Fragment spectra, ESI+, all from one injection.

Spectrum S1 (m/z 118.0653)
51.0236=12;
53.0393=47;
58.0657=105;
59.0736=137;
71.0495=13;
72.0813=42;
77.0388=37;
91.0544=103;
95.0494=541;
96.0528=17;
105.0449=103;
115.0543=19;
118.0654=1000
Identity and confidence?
Ion formula C8H8N+; adduct and structure open. Retention 3.7 min.

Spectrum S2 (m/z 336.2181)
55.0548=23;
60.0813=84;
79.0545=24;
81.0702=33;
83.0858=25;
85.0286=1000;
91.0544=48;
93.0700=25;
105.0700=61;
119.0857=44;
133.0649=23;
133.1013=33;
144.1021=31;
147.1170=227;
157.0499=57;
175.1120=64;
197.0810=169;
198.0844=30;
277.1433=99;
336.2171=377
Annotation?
Best ion formula, uncertain: C19H30NO4+. Retention 3.4 min.
Annotated peaks: 336.2171 precursor | 277.1433 C16H21O4+ | 197.0810 C10H13O4+ | 175.1120 C12H15O+ | 157.0499 C7H9O4+ | 147.1170 C11H15+ | 119.0857 C9H11+ | 105.0700 C8H9+ | 91.0544 C7H7+ | 85.0286 C4H5O2+ | 60.0813 C3H10N+

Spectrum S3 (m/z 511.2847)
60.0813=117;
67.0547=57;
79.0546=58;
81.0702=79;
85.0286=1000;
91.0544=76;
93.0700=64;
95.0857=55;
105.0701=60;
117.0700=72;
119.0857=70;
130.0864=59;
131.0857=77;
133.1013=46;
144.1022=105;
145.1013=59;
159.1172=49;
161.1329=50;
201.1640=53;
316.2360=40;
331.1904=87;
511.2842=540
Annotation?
By mass alone: 145.1013 C11H13+, 144.1022 C7H14NO2+, 131.0857 C10H11+, 130.0864 C6H12NO2+, 119.0857 C9H11+, 117.0700 C9H9+, 105.0701 C8H9+, 95.0857 C7H11+, 93.0700 C7H9+, 91.0544 C7H7+, 85.0286 C4H5O2+, 81.0702 C6H9+, 79.0546 C6H7+, 67.0547 C5H7+, 60.0813 C3H10N+. Often a marker: 85.0286 (the acylcarnitine marker); isomers are possible. Candidate ion formulas, none certain: C26H43N2O6S+ 0.39. Retention 3.4 min.

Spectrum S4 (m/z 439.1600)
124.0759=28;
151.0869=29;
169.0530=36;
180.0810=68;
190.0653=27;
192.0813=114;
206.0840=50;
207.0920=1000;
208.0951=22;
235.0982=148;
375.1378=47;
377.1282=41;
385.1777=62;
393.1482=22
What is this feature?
Best ion formula, uncertain: C21H27O10+. This ion alone may not settle the call. Some main peaks are unassigned, so the spectrum may be mixed. Retention 3.1 min.

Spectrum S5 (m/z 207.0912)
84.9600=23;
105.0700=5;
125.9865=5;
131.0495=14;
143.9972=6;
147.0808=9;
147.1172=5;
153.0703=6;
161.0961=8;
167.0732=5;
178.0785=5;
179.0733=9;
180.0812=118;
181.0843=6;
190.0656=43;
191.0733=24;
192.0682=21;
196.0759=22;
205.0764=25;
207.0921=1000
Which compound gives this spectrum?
C14H11N2+; most likely C14H10N2 as [M+H]+. No structure assigned. Retention 3.5 min.
Annotated peaks: 207.0921 precursor | 192.0682 C13H8N2+• | 191.0733 C14H9N+• | 190.0656 C14H8N+ | 180.0812 C13H10N+ | 153.0703 C12H9+
Ranked candidates for C14H10N2 [M+H]+: Phenanthrene-9,10-diimine, N=C1C(=N)c2ccccc2-c2ccccc21: 0.24 | C1=CNC2=C(N1)c1cccc3cccc2c13: 0.09 | something else: 0.67

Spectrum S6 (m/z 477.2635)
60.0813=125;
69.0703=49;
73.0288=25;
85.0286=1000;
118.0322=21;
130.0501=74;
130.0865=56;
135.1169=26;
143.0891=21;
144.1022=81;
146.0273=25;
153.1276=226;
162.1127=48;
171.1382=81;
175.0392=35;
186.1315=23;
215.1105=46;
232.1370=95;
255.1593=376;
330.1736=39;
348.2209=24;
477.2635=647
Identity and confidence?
C22H41N2O7S+; most likely C22H40N2O7S as [M+H]+. No structure assigned. Retention 3.5 min.
Annotated peaks: 477.2635 precursor | 255.1593 C14H23O4+ | 232.1370 C11H22NO2S+ | 215.1105 C11H19O2S+ | 171.1382 C10H19O2+ | 162.1127 C7H16NO3+ | 153.1276 C10H17O+ | 144.1022 C7H14NO2+ | 130.0865 C6H12NO2+ | 130.0501 C5H8NO3+ | 85.0286 C4H5O2+ | 69.0703 C5H9+ | 60.0813 C3H10N+
Ranked candidates for C22H40N2O7S [M+H]+: CCCCCCCC(CC(=O)OC(CC(=O)[O-])C[N+](C)(C)C)SCC(NC(C)=O)C(=O)O (in silico): 0.13 | something else: 0.87

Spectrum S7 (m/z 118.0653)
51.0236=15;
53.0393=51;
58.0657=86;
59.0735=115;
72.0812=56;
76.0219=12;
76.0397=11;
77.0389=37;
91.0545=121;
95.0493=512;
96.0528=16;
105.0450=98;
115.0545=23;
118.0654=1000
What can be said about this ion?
Ion formula C8H8N+; adduct and structure open. Retention 3.5 min.

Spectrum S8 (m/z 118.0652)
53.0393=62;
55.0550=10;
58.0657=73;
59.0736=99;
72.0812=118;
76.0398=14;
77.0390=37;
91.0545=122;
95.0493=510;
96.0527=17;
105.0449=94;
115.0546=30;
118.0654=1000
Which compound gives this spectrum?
Ion formula C8H8N+; adduct and structure open. Retention 3.1 min.

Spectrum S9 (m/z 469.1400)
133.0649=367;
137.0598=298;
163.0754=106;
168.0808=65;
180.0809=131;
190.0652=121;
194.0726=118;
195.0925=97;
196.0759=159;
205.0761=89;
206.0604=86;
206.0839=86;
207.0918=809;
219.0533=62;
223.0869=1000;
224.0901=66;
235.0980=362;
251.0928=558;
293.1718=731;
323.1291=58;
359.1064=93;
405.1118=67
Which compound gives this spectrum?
Best ion formula, uncertain: C22H22ClN6O4+. Retention 3.0 min.
Annotated peaks: 251.0928 C14H11N4O+ | 223.0869 C14H11N2O+ | 219.0533 C8H12ClN2O3+ | 207.0918 C14H11N2+ | 206.0604 C14H8NO+ | 205.0761 C14H9N2+ | 196.0759 C13H10NO+ | 195.0925 C13H11N2+ | 190.0652 C14H8N+ | 180.0809 C13H10N+ | 168.0808 C12H10N+ | 133.0649 C9H9O+
Ranked candidates for C22H21ClN6O4 [M+H]+: O=C(O)C(O)CCc1nc(Cl)c(CO)n1Cc1ccc(-c2ccccc2-c2nn[nH]n2)cc1 (in silico): 0.11 | O=C(O)CCC(O)c1nc(Cl)c(CO)n1Cc1ccc(-c2ccccc2-c2nn[nH]n2)cc1 (in silico): 0.03 | something else: 0.86

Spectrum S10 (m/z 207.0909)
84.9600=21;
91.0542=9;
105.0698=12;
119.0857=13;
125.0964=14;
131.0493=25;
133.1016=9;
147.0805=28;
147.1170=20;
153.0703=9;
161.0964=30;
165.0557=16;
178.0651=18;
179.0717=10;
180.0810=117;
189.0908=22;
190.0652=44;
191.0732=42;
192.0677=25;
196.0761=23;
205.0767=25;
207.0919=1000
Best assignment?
Best ion formula, uncertain: C14H11N2+. The call may need more than this one scan. Retention 3.1 min.
Annotated peaks: 207.0919 precursor | 192.0677 C13H8N2+• | 191.0732 C14H9N+• | 190.0652 C14H8N+ | 180.0810 C13H10N+ | 178.0651 C13H8N+ | 153.0703 C12H9+ | 91.0542 C7H7+
Ranked candidates for C14H10N2 [M+H]+: Phenanthrene-9,10-diimine, N=C1C(=N)c2ccccc2-c2ccccc21: 0.17 | C1=CNC2=C(N1)c1cccc3cccc2c13: 0.06 | something else: 0.77

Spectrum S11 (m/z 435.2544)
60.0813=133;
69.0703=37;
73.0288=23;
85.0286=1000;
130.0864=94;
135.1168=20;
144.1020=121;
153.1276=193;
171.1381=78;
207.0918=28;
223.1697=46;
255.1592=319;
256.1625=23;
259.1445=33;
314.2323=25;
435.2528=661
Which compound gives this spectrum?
By mass alone: 85.0286 C4H5O2+, 60.0813 C3H10N+. Often a marker: 85.0286 (the acylcarnitine marker); isomers are possible. Retention 2.8 min.

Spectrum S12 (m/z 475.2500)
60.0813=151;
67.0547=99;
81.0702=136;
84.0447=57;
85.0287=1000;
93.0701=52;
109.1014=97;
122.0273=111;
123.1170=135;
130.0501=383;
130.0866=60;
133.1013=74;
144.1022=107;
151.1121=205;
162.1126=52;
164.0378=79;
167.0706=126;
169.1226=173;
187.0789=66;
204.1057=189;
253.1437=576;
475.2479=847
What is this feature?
C22H39N2O7S+; most likely C22H38N2O7S as [M+H]+. No structure assigned. Retention 3.1 min.
Annotated peaks: 475.2479 precursor | 253.1437 C14H21O4+ | 204.1057 C9H18NO2S+ | 187.0789 C9H15O2S+ | 169.1226 C10H17O2+ | 167.0706 C9H11O3+ | 164.0378 C5H10NO3S+ | 162.1126 C7H16NO3+ | 151.1121 C10H15O+ | 144.1022 C7H14NO2+ | 133.1013 C10H13+ | 130.0866 C6H12NO2+ | 130.0501 C5H8NO3+ | 123.1170 C9H15+ | 122.0273 C3H8NO2S+ | 109.1014 C8H13+ | 93.0701 C7H9+ | 85.0287 C4H5O2+ | 84.0447 C4H6NO+ | 81.0702 C6H9+ | 67.0547 C5H7+ | 60.0813 C3H10N+
Ranked candidates for C22H38N2O7S [M+H]+: CCCCCC=CC(CC(=O)OC(CC(=O)[O-])C[N+](C)(C)C)SCC(NC(C)=O)C(=O)O (in silico): 0.11 | CCCCCC=CC(CC(=O)OC(CCC(=O)[O-])[N+](C)(C)C)SCC(NC(C)=O)C(=O)O (in silico): 0.05 | something else: 0.84

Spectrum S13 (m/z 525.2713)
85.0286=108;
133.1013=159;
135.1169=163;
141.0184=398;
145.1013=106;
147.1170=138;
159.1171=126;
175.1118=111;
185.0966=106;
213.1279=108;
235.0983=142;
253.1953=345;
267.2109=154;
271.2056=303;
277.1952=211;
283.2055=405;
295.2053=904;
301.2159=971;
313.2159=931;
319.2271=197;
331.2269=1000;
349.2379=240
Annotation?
C27H41O10+; most likely C27H40O10 as [M+H]+. No structure assigned. Class: Steroids and steroid derivatives. Retention 3.0 min.
Annotated peaks: 349.2379 C21H33O4+ | 331.2269 C21H31O3+ | 319.2271 C20H31O3+ | 313.2159 C21H29O2+ | 301.2159 C20H29O2+ | 295.2053 C21H27O+ | 283.2055 C20H27O+ | 277.1952 C21H25+ | 271.2056 C19H27O+ | 267.2109 C20H27+ | 253.1953 C19H25+ | 213.1279 C15H17O+ | 185.0966 C13H13O+ | 175.1118 C12H15O+ | 159.1171 C12H15+ | 147.1170 C11H15+ | 145.1013 C11H13+ | 141.0184 C6H5O4+ | 135.1169 C10H15+ | 133.1013 C10H13+ | 85.0286 C4H5O2+
Ranked candidates for C27H40O10 [M+H]+: CC12CC(=O)C3C(CCC4CC(O)CCC43C)C1CCC2C(=O)COC1OC(C(=O)O)C(O)C(O)C1O: 0.08 | CC12CC(=O)C3C(CCC4CC(OC5OC(C(=O)O)C(O)C(O)C5O)CCC43C)C1CCC2C(=O)CO: 0.07 | CC12CCC(=O)CC1CCC1C2CCC2(C)C1CCC2(O)C(=O)COC1OC(C(=O)O)C(O)C(O)C1O (in silico): 0.03 | something else: 0.82

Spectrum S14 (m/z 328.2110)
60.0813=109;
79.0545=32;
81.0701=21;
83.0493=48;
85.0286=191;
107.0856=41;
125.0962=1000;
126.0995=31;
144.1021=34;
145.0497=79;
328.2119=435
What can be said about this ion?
Best ion formula, uncertain: C17H30NO5+. Retention 2.9 min.
Annotated peaks: 328.2119 precursor | 145.0497 C6H9O4+ | 125.0962 C8H13O+ | 107.0856 C8H11+ | 85.0286 C4H5O2+ | 83.0493 C5H7O+ | 60.0813 C3H10N+

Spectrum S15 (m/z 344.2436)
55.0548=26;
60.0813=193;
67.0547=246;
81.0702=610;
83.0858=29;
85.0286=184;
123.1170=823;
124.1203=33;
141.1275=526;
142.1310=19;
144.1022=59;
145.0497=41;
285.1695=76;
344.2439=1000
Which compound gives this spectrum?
C18H34NO5+; most likely C18H33NO5 as [M+H]+. No structure assigned. Retention 3.4 min.
Annotated peaks: 344.2439 precursor | 285.1695 C15H25O5+ | 145.0497 C6H9O4+ | 144.1022 C7H14NO2+ | 141.1275 C9H17O+ | 123.1170 C9H15+ | 85.0286 C4H5O2+ | 81.0702 C6H9+ | 67.0547 C5H7+ | 60.0813 C3H10N+

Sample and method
Species: Homo sapiens
Instrument: Q Exactive
Study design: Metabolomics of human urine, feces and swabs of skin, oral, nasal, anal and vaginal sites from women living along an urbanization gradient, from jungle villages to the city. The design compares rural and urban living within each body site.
Extract: methanol
Material: urine
Method: C18 positive ESI, Q Exactive
Clinical group: healthy
Project: Amerindians UrbanizationGradient
